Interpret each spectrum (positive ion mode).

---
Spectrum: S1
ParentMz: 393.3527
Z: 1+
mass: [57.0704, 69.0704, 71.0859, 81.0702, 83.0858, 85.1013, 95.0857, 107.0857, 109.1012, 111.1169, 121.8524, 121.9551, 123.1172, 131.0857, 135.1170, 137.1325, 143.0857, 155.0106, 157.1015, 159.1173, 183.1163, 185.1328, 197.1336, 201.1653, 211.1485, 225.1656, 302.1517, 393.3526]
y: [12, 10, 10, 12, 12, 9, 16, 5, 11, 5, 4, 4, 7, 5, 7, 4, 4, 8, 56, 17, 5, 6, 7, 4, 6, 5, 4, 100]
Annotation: Low-mass fragments fit 159.1173 C12H15+, 157.1015 C12H13+, 143.0857 C11H11+, 137.1325 C10H17+, 135.1170 C10H15+, 131.0857 C10H11+, 123.1172 C9H15+, 111.1169 C8H15+, 109.1012 C8H13+, 107.0857 C8H11+, 95.0857 C7H11+, 85.1013 C6H13+, 83.0858 C6H11+, 81.0702 C6H9+, 71.0859 C5H11+, 69.0704 C5H9+, 57.0704 C4H9+. Tentative formulas, best first: C29H45+ (score 0.43, explains 84%). RT 6.4 min.

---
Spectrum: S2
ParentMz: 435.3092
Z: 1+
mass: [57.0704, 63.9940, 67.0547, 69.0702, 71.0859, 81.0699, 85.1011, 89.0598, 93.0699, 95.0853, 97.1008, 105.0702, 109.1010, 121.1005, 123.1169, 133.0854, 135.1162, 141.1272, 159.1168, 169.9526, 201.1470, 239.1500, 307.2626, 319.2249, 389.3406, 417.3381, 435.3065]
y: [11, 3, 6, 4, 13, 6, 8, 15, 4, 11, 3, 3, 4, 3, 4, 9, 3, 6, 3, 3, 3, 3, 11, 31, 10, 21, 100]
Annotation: Best ion formula, uncertain: C24H44NaO5+. Estimated probability 0.77. RT 6.4 min.
Possible structures for C24H44O5 [M+Na]+ (probability): CCCCCC=CCC=CCCCCCCCC(=O)OCCOCCOCCO, p=0.26; none of these, p=0.74
Peak formulas, by exact mass: m/z 57.0704 C4H9+; m/z 67.0547 C5H7+; m/z 69.0702 C5H9+; m/z 71.0859 C5H11+; m/z 81.0699 C6H9+; m/z 85.1011 C6H13+; m/z 93.0699 C7H9+; m/z 95.0853 C7H11+; m/z 97.1008 C7H13+; m/z 105.0702 C8H9+; m/z 109.1010 C8H13+; m/z 121.1005 C9H13+; m/z 123.1169 C9H15+; m/z 135.1162 C10H15+; m/z 141.1272 C9H17O+; m/z 159.1168 C12H15+; m/z 319.2249 C18H32NaO3+; m/z 435.3065 C24H44NaO5+ precursor

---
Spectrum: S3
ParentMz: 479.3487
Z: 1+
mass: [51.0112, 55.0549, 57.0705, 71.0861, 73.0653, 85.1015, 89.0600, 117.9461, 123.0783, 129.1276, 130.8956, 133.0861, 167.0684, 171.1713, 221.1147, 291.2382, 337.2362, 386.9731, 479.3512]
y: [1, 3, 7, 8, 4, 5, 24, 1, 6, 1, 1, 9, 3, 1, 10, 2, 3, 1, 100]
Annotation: Best ion formula, uncertain: C30H48NaO3+. This ion alone may not settle the call. Estimated probability 0.76. RT 6.5 min.
Peak formulas, by exact mass: m/z 55.0549 C4H7+; m/z 57.0705 C4H9+; m/z 71.0861 C5H11+; m/z 73.0653 C4H9O+; m/z 85.1015 C6H13+; m/z 123.0783 C6H12NaO+; m/z 129.1276 C8H17O+; m/z 167.0684 C7H12NaO3+; m/z 221.1147 C11H18NaO3+; m/z 479.3512 C30H48NaO3+ precursor

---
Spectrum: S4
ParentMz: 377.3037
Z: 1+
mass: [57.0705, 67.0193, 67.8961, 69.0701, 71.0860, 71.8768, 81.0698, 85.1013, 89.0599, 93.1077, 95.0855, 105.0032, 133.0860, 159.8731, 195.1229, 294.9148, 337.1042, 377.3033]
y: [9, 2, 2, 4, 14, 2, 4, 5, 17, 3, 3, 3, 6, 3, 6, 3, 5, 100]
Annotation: C22H42NaO3+; most likely C22H42O3 as [M+Na]+. No structure assigned. This ion alone may not settle the call. Estimated probability 0.73. RT 6.5 min.
Peak formulas, by exact mass: m/z 57.0705 C4H9+; m/z 69.0701 C5H9+; m/z 71.0860 C5H11+; m/z 81.0698 C6H9+; m/z 85.1013 C6H13+; m/z 95.0855 C7H11+; m/z 377.3033 C22H42NaO3+ precursor

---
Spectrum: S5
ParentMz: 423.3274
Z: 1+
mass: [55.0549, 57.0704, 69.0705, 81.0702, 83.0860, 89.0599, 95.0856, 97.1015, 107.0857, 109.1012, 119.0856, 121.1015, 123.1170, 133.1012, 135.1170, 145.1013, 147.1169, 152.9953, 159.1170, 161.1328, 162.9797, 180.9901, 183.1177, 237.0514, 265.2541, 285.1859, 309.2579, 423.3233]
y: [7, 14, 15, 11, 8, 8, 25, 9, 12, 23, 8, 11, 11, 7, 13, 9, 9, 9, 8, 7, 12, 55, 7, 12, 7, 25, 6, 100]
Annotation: Low-mass fragments fit 161.1328 C12H17+, 159.1170 C12H15+, 147.1169 C11H15+, 145.1013 C11H13+, 135.1170 C10H15+, 133.1012 C10H13+, 123.1170 C9H15+, 121.1015 C9H13+, 119.0856 C9H11+, 109.1012 C8H13+, 107.0857 C8H11+, 97.1015 C7H13+, 95.0856 C7H11+, 89.0599 C4H9O2+, 83.0860 C6H11+, 81.0702 C6H9+, 69.0705 C5H9+, 57.0704 C4H9+, 55.0549 C4H7+. RT 6.6 min.

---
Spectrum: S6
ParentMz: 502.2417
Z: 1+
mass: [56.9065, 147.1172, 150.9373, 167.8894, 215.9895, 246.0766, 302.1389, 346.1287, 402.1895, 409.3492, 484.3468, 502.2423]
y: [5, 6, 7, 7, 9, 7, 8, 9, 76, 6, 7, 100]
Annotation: Best ion formula, uncertain: C25H37NNaO8+. Estimated probability 0.68. RT 6.7 min.
Peak formulas, by exact mass: m/z 147.1172 C11H15+; m/z 215.9895 C7H4O8+•; m/z 246.0766 C13H12NO4+; m/z 302.1389 C17H20NO4+; m/z 346.1287 C18H20NO6+; m/z 402.1895 C20H29NNaO6+; m/z 502.2423 C25H37NNaO8+ precursor

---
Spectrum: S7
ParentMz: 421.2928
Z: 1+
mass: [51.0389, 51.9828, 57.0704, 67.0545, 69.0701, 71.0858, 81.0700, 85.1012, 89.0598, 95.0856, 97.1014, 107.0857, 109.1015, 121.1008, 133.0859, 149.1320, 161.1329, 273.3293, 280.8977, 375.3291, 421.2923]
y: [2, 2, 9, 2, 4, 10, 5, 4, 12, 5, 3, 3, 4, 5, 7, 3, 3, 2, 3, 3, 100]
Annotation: Best ion formula, uncertain: C23H42NaO5+. Estimated probability 0.76. RT 6.8 min.
Peak formulas, by exact mass: m/z 57.0704 C4H9+; m/z 67.0545 C5H7+; m/z 69.0701 C5H9+; m/z 71.0858 C5H11+; m/z 81.0700 C6H9+; m/z 85.1012 C6H13+; m/z 95.0856 C7H11+; m/z 97.1014 C7H13+; m/z 107.0857 C8H11+; m/z 109.1015 C8H13+; m/z 121.1008 C9H13+; m/z 149.1320 C11H17+; m/z 161.1329 C12H17+; m/z 421.2923 C23H42NaO5+ precursor

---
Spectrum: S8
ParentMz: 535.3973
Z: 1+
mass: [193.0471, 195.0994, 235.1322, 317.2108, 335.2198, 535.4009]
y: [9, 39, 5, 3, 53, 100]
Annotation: C30H56NaO6+; most likely C30H56O6 as [M+Na]+. No structure assigned. Estimated probability 0.77. RT 6.8 min.
Peak formulas, by exact mass: m/z 193.0471 C8H10NaO4+; m/z 195.0994 C9H16NaO3+; m/z 335.2198 C18H32NaO4+; m/z 535.4009 C30H56NaO6+ precursor

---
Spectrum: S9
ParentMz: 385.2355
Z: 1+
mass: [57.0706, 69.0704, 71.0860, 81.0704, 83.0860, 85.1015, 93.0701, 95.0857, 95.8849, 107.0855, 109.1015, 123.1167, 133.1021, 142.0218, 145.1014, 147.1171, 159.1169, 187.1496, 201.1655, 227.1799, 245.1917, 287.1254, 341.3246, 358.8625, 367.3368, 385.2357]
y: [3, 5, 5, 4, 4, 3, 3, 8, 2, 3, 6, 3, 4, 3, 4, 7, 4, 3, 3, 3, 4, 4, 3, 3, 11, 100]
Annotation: C22H34NaO4+; most likely C22H34O4 as [M+Na]+. No structure assigned. Estimated probability 0.81. RT 6.9 min.
Possible structures for C22H34O4 [M+Na]+ (probability): Diheptyl phthalate, CCCCCCCOC(=O)c1ccccc1C(=O)OCCCCCCC, p=0.11; diheptyl benzene-1,4-dicarboxylate, CCCCCCCOC(=O)c1ccc(C(=O)OCCCCCCC)cc1, p=0.08; Diisoheptyl phthalate, CC(C)CCCCOC(=O)c1ccccc1C(=O)OCCCCC(C)C, p=0.04; none of these, p=0.77
Peak formulas, by exact mass: m/z 57.0706 C4H9+; m/z 69.0704 C5H9+; m/z 71.0860 C5H11+; m/z 81.0704 C6H9+; m/z 83.0860 C6H11+; m/z 85.1015 C6H13+; m/z 93.0701 C7H9+; m/z 95.0857 C7H11+; m/z 107.0855 C8H11+; m/z 109.1015 C8H13+; m/z 123.1167 C9H15+; m/z 133.1021 C10H13+; m/z 145.1014 C11H13+; m/z 147.1171 C11H15+; m/z 159.1169 C12H15+; m/z 227.1799 C17H23+; m/z 287.1254 C15H20NaO4+ (loss of C7H14); m/z 385.2357 C22H34NaO4+ precursor

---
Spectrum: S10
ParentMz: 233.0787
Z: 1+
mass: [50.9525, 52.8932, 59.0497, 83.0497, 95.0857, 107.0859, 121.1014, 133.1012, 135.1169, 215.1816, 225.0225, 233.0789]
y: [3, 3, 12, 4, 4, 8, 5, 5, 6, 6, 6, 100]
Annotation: Best ion formula, uncertain: C11H14NaO4+. The call may need more than this one scan. Estimated probability 0.73. RT 6.9 min.
Peak formulas, by exact mass: m/z 59.0497 C3H7O+; m/z 83.0497 C5H7O+; m/z 95.0857 C7H11+; m/z 107.0859 C8H11+; m/z 121.1014 C9H13+; m/z 233.0789 C11H14NaO4+ precursor

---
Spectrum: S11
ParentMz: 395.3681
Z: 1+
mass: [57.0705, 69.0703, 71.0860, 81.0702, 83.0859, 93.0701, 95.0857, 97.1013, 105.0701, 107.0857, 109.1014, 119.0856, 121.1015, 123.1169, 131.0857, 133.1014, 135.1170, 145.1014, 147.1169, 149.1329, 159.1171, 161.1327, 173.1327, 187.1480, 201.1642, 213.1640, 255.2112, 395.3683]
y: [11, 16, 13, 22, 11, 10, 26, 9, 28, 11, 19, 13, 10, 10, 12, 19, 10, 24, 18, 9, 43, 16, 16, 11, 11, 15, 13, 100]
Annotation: C29H47+; most likely C29H50O2 as [M+H-2H2O]+. No structure assigned. Likely class: Steroids and steroid derivatives. Estimated probability 0.86. RT 7.0 min.
Peak formulas, by exact mass: m/z 57.0705 C4H9+; m/z 69.0703 C5H9+; m/z 71.0860 C5H11+; m/z 81.0702 C6H9+; m/z 83.0859 C6H11+; m/z 93.0701 C7H9+; m/z 95.0857 C7H11+; m/z 97.1013 C7H13+; m/z 105.0701 C8H9+; m/z 107.0857 C8H11+; m/z 109.1014 C8H13+; m/z 119.0856 C9H11+; m/z 121.1015 C9H13+; m/z 123.1169 C9H15+; m/z 131.0857 C10H11+; m/z 133.1014 C10H13+; m/z 135.1170 C10H15+; m/z 145.1014 C11H13+; m/z 147.1169 C11H15+; m/z 149.1329 C11H17+; m/z 159.1171 C12H15+; m/z 161.1327 C12H17+; m/z 173.1327 C13H17+; m/z 187.1480 C14H19+; m/z 201.1642 C15H21+; m/z 213.1640 C16H21+; m/z 255.2112 C19H27+; m/z 395.3683 C29H47+ precursor

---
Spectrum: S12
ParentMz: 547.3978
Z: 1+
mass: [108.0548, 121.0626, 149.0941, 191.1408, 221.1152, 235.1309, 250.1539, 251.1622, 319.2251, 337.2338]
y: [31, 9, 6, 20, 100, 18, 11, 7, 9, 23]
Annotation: Best ion formula, uncertain: C31H56NaO6+. This ion alone may not settle the call. Estimated probability 0.72. RT 7.0 min.
Peak formulas, by exact mass: m/z 121.0626 C6H10NaO+; m/z 149.0941 C8H14NaO+; m/z 191.1408 C11H20NaO+; m/z 221.1152 C11H18NaO3+; m/z 235.1309 C12H20NaO3+; m/z 251.1622 C13H24NaO3+; m/z 319.2251 C18H32NaO3+

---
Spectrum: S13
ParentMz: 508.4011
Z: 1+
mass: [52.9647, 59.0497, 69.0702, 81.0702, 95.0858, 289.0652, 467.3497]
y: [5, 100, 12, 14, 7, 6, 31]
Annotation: Low-mass fragments fit 95.0858 C7H11+, 81.0702 C6H9+, 69.0702 C5H9+, 59.0497 C3H7O+. RT 7.1 min.

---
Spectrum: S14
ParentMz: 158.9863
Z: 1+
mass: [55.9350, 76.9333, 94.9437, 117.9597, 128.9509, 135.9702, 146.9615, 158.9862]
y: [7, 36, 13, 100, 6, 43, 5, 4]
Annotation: Likely inorganic or metal-containing ion. Estimated probability 0.80. RT 10.3 min.

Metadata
Sample origin: Homo sapiens
MS platform: Q Exactive
Preparation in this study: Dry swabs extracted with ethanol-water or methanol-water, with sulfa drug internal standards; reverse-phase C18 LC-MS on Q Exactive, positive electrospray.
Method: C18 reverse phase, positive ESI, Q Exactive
Extract: ethanol-water (1:1)
Treatment: bacteriophage therapy with antibiotics
Clinical group: Staphylococcus aureus device infection
Time: day 7
Material: skin swab
Data set: Bacteriophage
